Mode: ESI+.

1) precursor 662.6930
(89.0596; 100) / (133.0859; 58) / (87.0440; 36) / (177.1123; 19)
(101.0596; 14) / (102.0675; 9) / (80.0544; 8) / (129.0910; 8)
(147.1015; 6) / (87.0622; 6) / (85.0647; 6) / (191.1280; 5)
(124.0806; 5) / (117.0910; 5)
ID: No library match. No confident formula. Fragments with one fitting formula: 101.0596 C5H9O2+, 89.0596 C4H9O2+, 87.0440 C4H7O2+. Possible markers: 89.0596 (polyethylene glycol unit). Retention 8.8 min.

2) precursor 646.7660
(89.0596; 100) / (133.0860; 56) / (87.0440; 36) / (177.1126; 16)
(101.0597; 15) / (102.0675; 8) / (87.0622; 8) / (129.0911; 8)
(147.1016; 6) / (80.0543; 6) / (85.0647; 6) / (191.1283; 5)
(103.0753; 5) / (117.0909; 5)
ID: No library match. No confident formula. Fragments with one fitting formula: 101.0597 C5H9O2+, 89.0596 C4H9O2+, 87.0440 C4H7O2+. Possible markers: 89.0596 (polyethylene glycol unit). Retention 8.8 min.

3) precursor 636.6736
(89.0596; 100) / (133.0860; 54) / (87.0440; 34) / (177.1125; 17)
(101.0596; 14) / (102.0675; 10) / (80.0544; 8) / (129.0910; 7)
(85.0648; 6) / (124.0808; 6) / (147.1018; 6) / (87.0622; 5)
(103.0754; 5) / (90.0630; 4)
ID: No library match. No confident formula. Fragments with one fitting formula: 101.0596 C5H9O2+, 89.0596 C4H9O2+, 87.0440 C4H7O2+. Possible markers: 89.0596 (polyethylene glycol unit). Retention 8.9 min.

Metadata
Sample origin: Escherichia coli
MS platform: Orbitrap ID-X
Sample: method: Orbitrap ID-X LC-MS/MS; extract: XAD resin
Project: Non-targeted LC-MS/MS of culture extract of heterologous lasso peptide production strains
